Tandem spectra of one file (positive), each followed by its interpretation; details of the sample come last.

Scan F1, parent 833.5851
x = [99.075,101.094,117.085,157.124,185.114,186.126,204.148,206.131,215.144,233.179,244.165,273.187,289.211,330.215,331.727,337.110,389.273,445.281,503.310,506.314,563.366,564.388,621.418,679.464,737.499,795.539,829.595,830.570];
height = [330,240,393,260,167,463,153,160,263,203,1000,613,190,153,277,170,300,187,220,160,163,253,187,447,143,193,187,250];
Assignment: Tentatively the lipid PC 40:7 (C48H82NO8P, [M+H]+). What was isolated is the M+1 isotope of that ion. Elutes at 391 s.

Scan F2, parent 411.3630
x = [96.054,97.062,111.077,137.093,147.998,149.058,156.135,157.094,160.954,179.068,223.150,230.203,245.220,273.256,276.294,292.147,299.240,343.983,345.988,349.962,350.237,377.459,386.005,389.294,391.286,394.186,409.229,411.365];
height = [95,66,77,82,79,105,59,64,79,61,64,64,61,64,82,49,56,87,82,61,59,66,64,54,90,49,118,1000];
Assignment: Best ion formula, uncertain: C29H47O+. This ion alone may not settle the call. Elutes at 420 s.

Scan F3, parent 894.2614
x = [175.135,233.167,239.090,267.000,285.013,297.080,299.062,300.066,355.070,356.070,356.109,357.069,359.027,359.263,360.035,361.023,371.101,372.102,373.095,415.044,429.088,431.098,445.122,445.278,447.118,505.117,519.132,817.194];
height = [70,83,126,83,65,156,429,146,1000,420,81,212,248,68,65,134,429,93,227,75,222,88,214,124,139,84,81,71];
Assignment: Reads as siloxane background ion. Elutes at 411 s.

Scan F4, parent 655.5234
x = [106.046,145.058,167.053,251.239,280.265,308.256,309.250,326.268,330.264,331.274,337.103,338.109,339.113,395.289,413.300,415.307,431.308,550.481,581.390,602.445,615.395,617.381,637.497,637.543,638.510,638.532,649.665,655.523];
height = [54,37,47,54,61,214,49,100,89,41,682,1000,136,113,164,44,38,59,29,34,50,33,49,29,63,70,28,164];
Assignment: Best ion formula, uncertain: C37H71N2O7+. Elutes at 404 s.

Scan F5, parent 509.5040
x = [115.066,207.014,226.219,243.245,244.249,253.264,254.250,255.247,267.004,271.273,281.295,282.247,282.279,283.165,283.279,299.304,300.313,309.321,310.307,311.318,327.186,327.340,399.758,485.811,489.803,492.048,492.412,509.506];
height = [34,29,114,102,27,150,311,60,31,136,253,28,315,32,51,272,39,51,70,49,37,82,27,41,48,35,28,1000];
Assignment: [M+H]+ of C32H64N2O2; probably N-[2-(tetradecanoylamino)ethyl]hexadecanamide, CCCCCCCCCCCCCCCC(=O)NCCNC(=O)CCCCCCCCCCCCC or a near isomer. This scan alone may not settle the call. Elutes at 424 s.
Annotated peaks: m/z 509.506 precursor; m/z 310.307 C20H40NO+; m/z 299.304 C18H39N2O+; m/z 282.279 C18H36NO+; m/z 281.295 C18H37N2+; m/z 271.273 C16H35N2O+; m/z 253.264 C16H33N2+
Candidates for C32H64N2O2 [M+H]+, with the chance of each: N-[2-(tetradecanoylamino)ethyl]hexadecanamide, CCCCCCCCCCCCCCCC(=O)NCCNC(=O)CCCCCCCCCCCCC, p=74%; none of these, p=26%

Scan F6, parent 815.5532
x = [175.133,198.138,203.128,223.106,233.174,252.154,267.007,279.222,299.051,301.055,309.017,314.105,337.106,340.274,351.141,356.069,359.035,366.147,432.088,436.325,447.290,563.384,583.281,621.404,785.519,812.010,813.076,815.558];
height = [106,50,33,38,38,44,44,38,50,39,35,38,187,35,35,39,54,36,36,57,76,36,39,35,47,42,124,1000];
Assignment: Best ion formula, uncertain: C46H81NaO8P+. This ion alone may not settle the call. Elutes at 384 s.

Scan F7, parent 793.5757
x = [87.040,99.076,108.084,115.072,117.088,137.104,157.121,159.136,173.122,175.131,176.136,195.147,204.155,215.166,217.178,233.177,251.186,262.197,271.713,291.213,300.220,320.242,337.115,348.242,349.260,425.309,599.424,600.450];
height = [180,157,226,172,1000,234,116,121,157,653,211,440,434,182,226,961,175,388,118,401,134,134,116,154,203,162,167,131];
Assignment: Best ion formula, uncertain: C46H82O8P+. This ion alone may not settle the call. Some main peaks are unassigned, so the spectrum may be mixed. Elutes at 381 s.

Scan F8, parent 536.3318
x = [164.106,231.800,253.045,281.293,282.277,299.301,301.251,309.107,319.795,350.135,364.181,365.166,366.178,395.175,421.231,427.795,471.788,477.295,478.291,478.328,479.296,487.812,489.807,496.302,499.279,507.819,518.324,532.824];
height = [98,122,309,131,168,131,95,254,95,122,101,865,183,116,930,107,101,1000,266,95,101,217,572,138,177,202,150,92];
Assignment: Formula candidates: C28H46N3O7+, score 0.16. Elutes at 377 s.

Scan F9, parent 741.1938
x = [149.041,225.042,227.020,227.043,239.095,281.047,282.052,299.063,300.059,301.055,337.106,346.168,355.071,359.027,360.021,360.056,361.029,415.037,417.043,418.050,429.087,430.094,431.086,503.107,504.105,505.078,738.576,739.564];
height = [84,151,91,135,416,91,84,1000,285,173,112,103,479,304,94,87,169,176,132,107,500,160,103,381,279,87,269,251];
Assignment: Reads as siloxane background ion. This scan alone may not settle the call. Elutes at 384 s.

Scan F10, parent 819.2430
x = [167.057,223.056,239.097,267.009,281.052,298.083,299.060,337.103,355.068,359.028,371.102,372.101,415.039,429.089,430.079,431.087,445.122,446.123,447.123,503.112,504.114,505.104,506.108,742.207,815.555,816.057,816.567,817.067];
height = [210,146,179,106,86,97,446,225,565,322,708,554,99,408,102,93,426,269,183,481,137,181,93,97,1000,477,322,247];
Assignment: Reads as siloxane background ion. This scan alone may not settle the call. Elutes at 386 s.

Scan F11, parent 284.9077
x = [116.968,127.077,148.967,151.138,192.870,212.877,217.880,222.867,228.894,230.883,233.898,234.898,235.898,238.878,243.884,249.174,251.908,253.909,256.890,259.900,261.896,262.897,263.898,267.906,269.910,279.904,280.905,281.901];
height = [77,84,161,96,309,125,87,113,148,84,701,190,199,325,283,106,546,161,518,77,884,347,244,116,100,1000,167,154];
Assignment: Reads as inorganic or metal-containing ion. Elutes at 411 s.

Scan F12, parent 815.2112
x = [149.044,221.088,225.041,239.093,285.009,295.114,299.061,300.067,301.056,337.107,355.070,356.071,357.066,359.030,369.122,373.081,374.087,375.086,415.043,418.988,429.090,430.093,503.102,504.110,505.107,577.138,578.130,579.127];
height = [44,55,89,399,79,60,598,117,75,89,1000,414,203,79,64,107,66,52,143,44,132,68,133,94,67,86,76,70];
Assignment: Reads as siloxane background ion. Elutes at 409 s.

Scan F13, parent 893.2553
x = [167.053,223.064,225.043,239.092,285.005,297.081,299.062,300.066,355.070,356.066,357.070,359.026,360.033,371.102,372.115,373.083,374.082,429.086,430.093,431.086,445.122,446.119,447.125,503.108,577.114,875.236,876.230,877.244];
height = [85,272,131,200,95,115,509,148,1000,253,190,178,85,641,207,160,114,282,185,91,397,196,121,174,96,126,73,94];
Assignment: Reads as siloxane background ion. This scan alone may not settle the call. Elutes at 410 s.

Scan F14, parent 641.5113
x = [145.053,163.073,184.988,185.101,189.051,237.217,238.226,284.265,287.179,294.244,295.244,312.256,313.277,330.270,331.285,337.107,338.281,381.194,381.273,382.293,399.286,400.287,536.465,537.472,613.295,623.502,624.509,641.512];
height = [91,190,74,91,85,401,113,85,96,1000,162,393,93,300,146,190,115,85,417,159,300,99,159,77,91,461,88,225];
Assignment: Best ion formula, uncertain: C36H69N2O7+. Class: Carboxylic acids and derivatives. Elutes at 395 s.
Annotated peaks: m/z 641.512 precursor; m/z 623.502 C36H67N2O6+; m/z 536.465 C33H62NO4+; m/z 399.286 C21H39N2O5+; m/z 382.293 C22H40NO4+; m/z 381.273 C21H37N2O4+; m/z 338.281 C24H36N+; m/z 331.285 C19H39O4+; m/z 294.244 C18H32NO2+; m/z 287.179 C22H23+; m/z 189.051 C6H9N2O5+; m/z 163.073 C10H11O2+
Candidates for C36H68N2O7 [M+H]+, with the chance of each: CC(C)CCCCCCCCCCCC(=O)OC(CCCCCCCCCCC(C)C)CC(=O)NCC(=O)NC(CO)C(=O)O, p=39%; Topostin D (D640), CCCCCCCCCCCCCC(CC(=O)NCC(=O)NC(CO)C(=O)O)OC(=O)CCCCCCCCCCCC(C)C, p=17%; NAGlySer 15:0/16:0, CCCCCCCCCCCCCCC(=O)OC(CCCCCCCC)CCCCCCC(=O)NCC(=O)NC(CO)C(=O)O, p=9%; none of these, p=35%

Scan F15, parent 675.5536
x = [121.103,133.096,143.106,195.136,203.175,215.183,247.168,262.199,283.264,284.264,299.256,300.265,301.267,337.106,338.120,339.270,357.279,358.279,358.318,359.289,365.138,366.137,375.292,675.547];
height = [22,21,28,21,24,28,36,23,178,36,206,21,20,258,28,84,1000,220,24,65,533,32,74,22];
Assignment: Best ion formula, uncertain: C42H75O6+. Elutes at 383 s.
Annotated peaks: m/z 675.547 precursor; m/z 357.279 C24H37O2+; m/z 339.270 C24H35O+; m/z 299.256 C18H35O3+; m/z 283.264 C18H35O2+
Candidates for C42H74O6 [M+H]+, with the chance of each: CCCCCCC(O)CCCCCCCCCCC(=O)OC1CCC2(C)C(CCC3C2CC(O)C2(C)C(C(C)CCC(=O)O)CCC32)C1 (in silico), p=7%; CCCCCCC(O)CCCCCCCCCCC(=O)OC1CCC2(C)C(C1)CC(O)C1C2CCC2(C)C(C(C)CCC(=O)O)CCC12 (in silico), p=4%; none of these, p=89%

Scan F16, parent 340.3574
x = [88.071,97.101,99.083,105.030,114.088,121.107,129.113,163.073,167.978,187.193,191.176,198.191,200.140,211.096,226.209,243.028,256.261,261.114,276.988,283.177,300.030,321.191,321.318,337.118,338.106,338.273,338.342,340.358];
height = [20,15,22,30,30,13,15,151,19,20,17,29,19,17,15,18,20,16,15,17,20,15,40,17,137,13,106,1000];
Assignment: Best ion formula, uncertain: C22H46NO+. This scan alone may not settle the call. Elutes at 379 s.

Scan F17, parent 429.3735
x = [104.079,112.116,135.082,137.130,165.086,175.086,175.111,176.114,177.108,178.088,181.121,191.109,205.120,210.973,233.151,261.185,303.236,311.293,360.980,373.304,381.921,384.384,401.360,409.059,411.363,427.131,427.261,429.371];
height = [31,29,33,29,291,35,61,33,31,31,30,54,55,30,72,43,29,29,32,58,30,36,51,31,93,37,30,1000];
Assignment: Best ion formula, uncertain: C29H49O2+. Elutes at 420 s.

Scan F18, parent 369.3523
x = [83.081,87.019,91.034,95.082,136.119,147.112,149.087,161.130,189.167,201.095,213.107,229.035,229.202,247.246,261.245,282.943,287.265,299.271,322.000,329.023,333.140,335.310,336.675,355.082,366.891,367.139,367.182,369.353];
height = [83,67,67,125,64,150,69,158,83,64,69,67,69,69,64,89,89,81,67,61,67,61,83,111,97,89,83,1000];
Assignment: Ion formula C27H45+; adduct and structure open. This scan alone may not settle the call. Elutes at 419 s.

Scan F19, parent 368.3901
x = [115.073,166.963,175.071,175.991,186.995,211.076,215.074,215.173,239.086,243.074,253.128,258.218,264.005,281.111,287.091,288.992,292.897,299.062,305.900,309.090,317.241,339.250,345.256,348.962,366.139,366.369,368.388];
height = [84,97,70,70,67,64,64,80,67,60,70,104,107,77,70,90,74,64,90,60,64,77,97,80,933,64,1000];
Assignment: Best ion formula, uncertain: C24H50NO+. This scan alone may not settle the call. Elutes at 410 s.

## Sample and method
Source: Homo sapiens
Acquired on: maXis
Study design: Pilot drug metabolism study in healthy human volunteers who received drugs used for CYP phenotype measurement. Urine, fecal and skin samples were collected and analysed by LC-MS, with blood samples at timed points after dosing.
Project: DrugMetabolism
Keywords: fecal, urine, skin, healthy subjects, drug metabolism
